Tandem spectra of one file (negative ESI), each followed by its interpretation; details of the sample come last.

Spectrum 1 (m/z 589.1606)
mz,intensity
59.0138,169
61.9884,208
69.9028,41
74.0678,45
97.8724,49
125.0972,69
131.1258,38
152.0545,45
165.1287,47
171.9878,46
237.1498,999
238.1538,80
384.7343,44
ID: Small ions: 125.0972 C8H13O-, 59.0138 C2H3O2-. CE 27.5.

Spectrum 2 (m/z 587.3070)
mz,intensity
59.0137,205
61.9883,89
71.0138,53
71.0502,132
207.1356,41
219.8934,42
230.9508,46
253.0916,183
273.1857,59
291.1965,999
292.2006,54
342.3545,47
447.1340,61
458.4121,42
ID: Small ions: 71.0502 C4H7O-, 71.0138 C3H3O2-, 59.0137 C2H3O2-. CE 27.5.

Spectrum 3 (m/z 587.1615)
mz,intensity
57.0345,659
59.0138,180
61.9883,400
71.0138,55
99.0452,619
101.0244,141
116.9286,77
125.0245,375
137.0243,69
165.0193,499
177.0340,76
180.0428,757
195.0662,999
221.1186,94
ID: Tentative composition C25H31O16-. CE 27.5.
Assigned peaks: 221.1186 C13H17O3- | 195.0662 C10H11O4- | 180.0428 C9H8O4-• | 165.0193 C8H5O4- | 137.0243 C7H5O3- | 125.0245 C6H5O3- | 101.0244 C4H5O3- | 99.0452 C5H7O2- | 71.0138 C3H3O2- | 59.0138 C2H3O2- | 57.0345 C3H5O-

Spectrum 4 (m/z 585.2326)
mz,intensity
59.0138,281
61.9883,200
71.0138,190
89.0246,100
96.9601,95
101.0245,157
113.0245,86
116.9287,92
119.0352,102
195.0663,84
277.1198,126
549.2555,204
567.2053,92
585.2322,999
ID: Losses from the precursor: HCl to 549.2555. Small ions: 119.0352 C4H7O4-, 113.0245 C5H5O3-, 101.0245 C4H5O3-, 89.0246 C3H5O3-, 71.0138 C3H3O2-, 59.0138 C2H3O2-. Commonly read as 113.0245 (hexuronic acid or hexose fragment), 89.0246 (lactate), though other structures fit. CE 27.5.

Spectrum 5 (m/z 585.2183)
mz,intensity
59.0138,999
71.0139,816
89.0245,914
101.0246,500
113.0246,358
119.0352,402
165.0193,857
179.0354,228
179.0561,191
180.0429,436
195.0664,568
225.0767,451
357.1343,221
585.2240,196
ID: Tentative composition C27H37O14-. CE 27.5.
Assigned peaks: 585.2240 precursor | 357.1343 C20H21O6- | 225.0767 C11H13O5- | 195.0664 C10H11O4- | 180.0429 C9H8O4-• | 179.0561 C6H11O6- | 179.0354 C9H7O4- | 165.0193 C8H5O4- | 119.0352 C4H7O4- | 113.0246 C5H5O3- | 101.0246 C4H5O3- | 89.0245 C3H5O3- | 71.0139 C3H3O2- | 59.0138 C2H3O2-

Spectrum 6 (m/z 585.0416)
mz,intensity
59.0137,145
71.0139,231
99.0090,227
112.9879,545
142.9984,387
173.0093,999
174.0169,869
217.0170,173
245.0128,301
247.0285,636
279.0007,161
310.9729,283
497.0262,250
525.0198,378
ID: Losses from the precursor: C2H4O2 to 525.0198. Small ions: 173.0093 C6H5O6-, 142.9984 C5H3O5-, 99.0090 C4H3O3-, 71.0139 C3H3O2-, 59.0137 C2H3O2-. CE 27.5.

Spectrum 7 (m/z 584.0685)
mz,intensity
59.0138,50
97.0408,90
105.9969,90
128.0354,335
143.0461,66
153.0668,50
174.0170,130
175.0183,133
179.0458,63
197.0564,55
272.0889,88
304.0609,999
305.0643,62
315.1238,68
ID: Small ions: 143.0461 C5H7N2O3-, 128.0354 C5H6NO3-, 97.0408 C4H5N2O-. CE 27.5.

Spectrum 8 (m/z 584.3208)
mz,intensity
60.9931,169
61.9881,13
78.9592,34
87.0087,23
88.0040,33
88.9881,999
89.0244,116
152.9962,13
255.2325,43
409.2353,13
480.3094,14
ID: Tentative composition C26H51NO11P-. CE 27.5.
Assigned peaks: 255.2325 C16H31O2- | 89.0244 C3H5O3- | 88.9881 C2HO4- | 60.9931 CHO3-

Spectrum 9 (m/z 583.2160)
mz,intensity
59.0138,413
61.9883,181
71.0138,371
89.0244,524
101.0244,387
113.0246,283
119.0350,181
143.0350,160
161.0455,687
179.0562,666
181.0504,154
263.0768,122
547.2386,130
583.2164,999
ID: Small ions: 143.0350 C6H7O4-, 119.0350 C4H7O4-, 113.0246 C5H5O3-, 101.0244 C4H5O3-, 89.0244 C3H5O3-, 71.0138 C3H3O2-, 59.0138 C2H3O2-. Commonly read as 113.0246 (hexuronic acid or hexose fragment), 89.0244 (lactate), though other structures fit. CE 27.5.

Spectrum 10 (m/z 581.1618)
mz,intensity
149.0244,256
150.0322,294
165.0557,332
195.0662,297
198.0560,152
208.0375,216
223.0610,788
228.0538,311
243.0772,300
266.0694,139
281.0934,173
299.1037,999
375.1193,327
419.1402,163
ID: Formula candidates: C25H29N2O14- 0.19. CE 27.5.

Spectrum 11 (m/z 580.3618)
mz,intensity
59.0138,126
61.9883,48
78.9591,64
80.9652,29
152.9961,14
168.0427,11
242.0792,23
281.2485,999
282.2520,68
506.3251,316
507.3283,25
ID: Tentatively the lipid LPC 18:1 (C26H52NO7P, [M+CH3COO]-). CE 27.5.
Assigned peaks: 506.3251 C25H49NO7P- | 281.2485 C18H33O2- | 78.9591 O3P- | 59.0138 C2H3O2-

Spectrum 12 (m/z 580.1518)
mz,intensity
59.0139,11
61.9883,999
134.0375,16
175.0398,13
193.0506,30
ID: Formula candidates: C22H30NO17- 0.90. CE 27.5.

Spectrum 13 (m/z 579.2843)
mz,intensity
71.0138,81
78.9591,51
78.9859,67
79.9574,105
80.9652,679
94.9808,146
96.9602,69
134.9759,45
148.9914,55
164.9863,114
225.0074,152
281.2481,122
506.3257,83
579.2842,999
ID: Likely the lipid SQMG 18:2 (C27H48O11S, [M-H]-). CE 27.5.
Assigned peaks: 579.2842 precursor | 281.2481 C18H33O2- | 225.0074 C6H9O7S- | 164.9863 C4H5O5S- | 148.9914 C4H5O4S- | 134.9759 C3H3O4S- | 96.9602 HO4S- | 94.9808 CH3O3S- | 80.9652 HO3S- | 78.9859 CH3O2S- | 71.0138 C3H3O2-

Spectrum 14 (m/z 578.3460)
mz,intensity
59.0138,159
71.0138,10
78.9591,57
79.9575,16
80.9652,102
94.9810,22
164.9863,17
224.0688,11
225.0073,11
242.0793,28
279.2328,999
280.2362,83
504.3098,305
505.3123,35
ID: Tentatively the lipid LPC 18:2 (C26H50NO7P, [M+CH3COO]-). CE 27.5.
Assigned peaks: 504.3098 C25H47NO7P- | 279.2328 C18H31O2- | 78.9591 O3P- | 59.0138 C2H3O2-

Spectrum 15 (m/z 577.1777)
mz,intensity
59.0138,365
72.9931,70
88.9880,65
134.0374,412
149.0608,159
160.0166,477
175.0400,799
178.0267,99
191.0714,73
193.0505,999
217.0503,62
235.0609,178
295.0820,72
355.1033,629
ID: Likely formula C22H30O14 ([M+CH3COO]-, ion C24H33O16-). CE 27.5.
Structure candidates for C22H30O14 [M+CH3COO]-, most likely first: Arillatose B, COc1cc(C=CC(=O)OCC2OC(OC3(CO)OC(CO)C(O)C3O)C(O)C(O)C2O)ccc1O 0.15 | none of these 0.85
Assigned peaks: 355.1033 C16H19O9- | 295.0820 C14H15O7- | 235.0609 C12H11O5- | 217.0503 C12H9O4- | 193.0505 C10H9O4- | 191.0714 C11H11O3- | 175.0400 C10H7O3- | 149.0608 C9H9O2- | 134.0374 C8H6O2-• | 88.9880 C2HO4- | 72.9931 C2HO3- | 59.0138 C2H3O2-

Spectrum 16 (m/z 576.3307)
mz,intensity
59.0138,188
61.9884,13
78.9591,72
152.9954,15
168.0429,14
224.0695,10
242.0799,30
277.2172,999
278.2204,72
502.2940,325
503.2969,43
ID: Likely formula C26H48NO7P ([M+CH3COO]-, ion C28H51NO9P-). CE 27.5.
Assigned peaks: 502.2940 C25H45NO7P- | 277.2172 C18H29O2- | 78.9591 O3P- | 59.0138 C2H3O2-

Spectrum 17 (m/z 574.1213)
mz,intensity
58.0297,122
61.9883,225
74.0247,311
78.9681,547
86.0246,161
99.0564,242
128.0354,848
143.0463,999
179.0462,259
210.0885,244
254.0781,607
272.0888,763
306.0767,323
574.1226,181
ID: Small ions: 143.0463 C5H7N2O3-, 128.0354 C5H6NO3-, 99.0564 C4H7N2O-, 86.0246 C3H4NO2-, 74.0247 C2H4NO2-, 58.0297 C2H4NO-. Commonly read as 74.0247 (glycinate), though other structures fit. CE 27.5.

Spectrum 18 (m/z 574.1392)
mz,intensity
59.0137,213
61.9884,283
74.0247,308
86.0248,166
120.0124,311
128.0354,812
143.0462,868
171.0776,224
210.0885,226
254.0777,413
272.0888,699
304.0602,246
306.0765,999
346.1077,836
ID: Small ions: 171.0776 C7H11N2O3-, 143.0462 C5H7N2O3-, 128.0354 C5H6NO3-, 86.0248 C3H4NO2-, 74.0247 C2H4NO2-, 59.0137 C2H3O2-. Commonly read as 74.0247 (glycinate), though other structures fit. CE 27.5.

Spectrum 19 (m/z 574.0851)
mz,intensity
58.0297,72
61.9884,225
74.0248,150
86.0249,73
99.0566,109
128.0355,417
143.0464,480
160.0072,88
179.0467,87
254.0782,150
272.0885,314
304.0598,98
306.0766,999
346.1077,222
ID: Small ions: 143.0464 C5H7N2O3-, 128.0355 C5H6NO3-, 99.0566 C4H7N2O-, 86.0249 C3H4NO2-, 74.0248 C2H4NO2-, 58.0297 C2H4NO-. Commonly read as 74.0248 (glycinate), though other structures fit. CE 27.5.

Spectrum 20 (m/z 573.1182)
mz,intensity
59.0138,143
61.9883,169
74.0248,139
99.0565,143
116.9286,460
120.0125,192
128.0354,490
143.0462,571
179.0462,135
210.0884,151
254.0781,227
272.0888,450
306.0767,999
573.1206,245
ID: Small ions: 143.0462 C5H7N2O3-, 128.0354 C5H6NO3-, 99.0565 C4H7N2O-, 74.0248 C2H4NO2-, 59.0138 C2H3O2-. CE 27.5.

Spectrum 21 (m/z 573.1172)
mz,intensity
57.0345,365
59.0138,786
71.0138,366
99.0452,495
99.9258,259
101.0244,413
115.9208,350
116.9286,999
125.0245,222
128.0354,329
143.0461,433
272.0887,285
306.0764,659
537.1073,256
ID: Small ions: 143.0461 C5H7N2O3-, 128.0354 C5H6NO3-, 125.0245 C6H5O3-, 101.0244 C4H5O3-, 99.0452 C5H7O2-, 71.0138 C3H3O2-, 59.0138 C2H3O2-, 57.0345 C3H5O-. CE 27.5.

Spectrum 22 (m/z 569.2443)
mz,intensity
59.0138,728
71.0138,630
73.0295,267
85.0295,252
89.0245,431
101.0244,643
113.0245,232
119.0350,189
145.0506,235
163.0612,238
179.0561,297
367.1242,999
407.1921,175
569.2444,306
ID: Formula candidates: C28H43O8P2- 0.51. If right, neutral C28H44O8P2, [M-H]-. Under C28H43O8P2-: assigned ions: 407.1921 C22H33O3P2-, 367.1242 C18H25O4P2-, 163.0612 C6H11O5-, 145.0506 C6H9O4-, 119.0350 C4H7O4-, 113.0245 C5H5O3-, 101.0244 C4H5O3-, 89.0245 C3H5O3-, 85.0295 C4H5O2-, 73.0295 C3H5O2-, 71.0138 C3H3O2-, 59.0138 C2H3O2-. Losses from the precursor: C6H10O5 to 407.1921. CE 27.5.

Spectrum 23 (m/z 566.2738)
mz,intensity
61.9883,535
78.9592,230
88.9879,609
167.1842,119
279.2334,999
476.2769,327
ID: Formula candidates: C25H45NO11P- 0.81. Under C25H45NO11P-: fragments: 279.2334 C18H31O2-, 88.9879 C2HO4-, 78.9592 O3P-. CE 27.5.

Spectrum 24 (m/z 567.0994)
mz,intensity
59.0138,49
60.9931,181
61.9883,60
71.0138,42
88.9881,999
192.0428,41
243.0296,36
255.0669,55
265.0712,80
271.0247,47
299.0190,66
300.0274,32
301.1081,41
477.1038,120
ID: Tentative composition C24H23O16-. CE 27.5.
Assigned peaks: 477.1038 C22H21O12- | 301.1081 C17H17O5- | 265.0712 C13H13O6- | 255.0669 C15H11O4- | 88.9881 C2HO4- | 71.0138 C3H3O2- | 60.9931 CHO3- | 59.0138 C2H3O2-

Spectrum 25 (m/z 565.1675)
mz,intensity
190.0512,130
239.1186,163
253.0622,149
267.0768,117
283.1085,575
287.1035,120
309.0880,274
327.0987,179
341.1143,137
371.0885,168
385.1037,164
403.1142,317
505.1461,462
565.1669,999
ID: Losses from the precursor: C2H4O2 to 505.1461, C6H10O5 to 403.1142, C6H12O6 to 385.1037. CE 27.5.

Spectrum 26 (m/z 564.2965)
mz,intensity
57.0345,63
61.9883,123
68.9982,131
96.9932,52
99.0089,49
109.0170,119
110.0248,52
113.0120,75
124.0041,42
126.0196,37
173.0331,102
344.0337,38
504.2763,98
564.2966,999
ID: Tentative composition C33H42NO7-. CE 27.5.
Assigned peaks: 564.2966 precursor | 504.2763 C31H38NO5- | 173.0331 C6H7NO5-• | 126.0196 C5H4NO3- | 113.0120 C4H3NO3-• | 110.0248 C5H4NO2- | 109.0170 C5H3NO2-• | 99.0089 C4H3O3- | 96.9932 C4HO3- | 68.9982 C3HO2- | 57.0345 C3H5O-

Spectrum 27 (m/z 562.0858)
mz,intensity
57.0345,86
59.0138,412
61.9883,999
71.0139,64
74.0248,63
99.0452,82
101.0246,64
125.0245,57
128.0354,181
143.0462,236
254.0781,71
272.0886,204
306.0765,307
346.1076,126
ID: Small ions: 143.0462 C5H7N2O3-, 128.0354 C5H6NO3-, 125.0245 C6H5O3-, 101.0246 C4H5O3-, 99.0452 C5H7O2-, 74.0248 C2H4NO2-, 71.0139 C3H3O2-, 59.0138 C2H3O2-, 57.0345 C3H5O-. CE 27.5.

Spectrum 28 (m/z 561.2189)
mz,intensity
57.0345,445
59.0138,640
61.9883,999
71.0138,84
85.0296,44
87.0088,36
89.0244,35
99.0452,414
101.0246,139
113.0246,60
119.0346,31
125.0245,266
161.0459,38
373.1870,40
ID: Ion formula C25H37O14-; adduct and structure open. CE 27.5.
Assigned peaks: 373.1870 C18H29O8- | 125.0245 C6H5O3- | 113.0246 C5H5O3- | 101.0246 C4H5O3- | 99.0452 C5H7O2- | 85.0296 C4H5O2- | 71.0138 C3H3O2- | 59.0138 C2H3O2- | 57.0345 C3H5O-

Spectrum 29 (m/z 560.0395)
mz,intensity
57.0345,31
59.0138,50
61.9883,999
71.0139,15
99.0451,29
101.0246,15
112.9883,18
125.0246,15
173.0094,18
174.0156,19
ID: Unknown. CE 27.5.

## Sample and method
Study organism: Allium macrostemon
Acquired on: Q Exactive
Study: Reference metabolome of Allium macrostemon, several tissues, redundant spectra removed
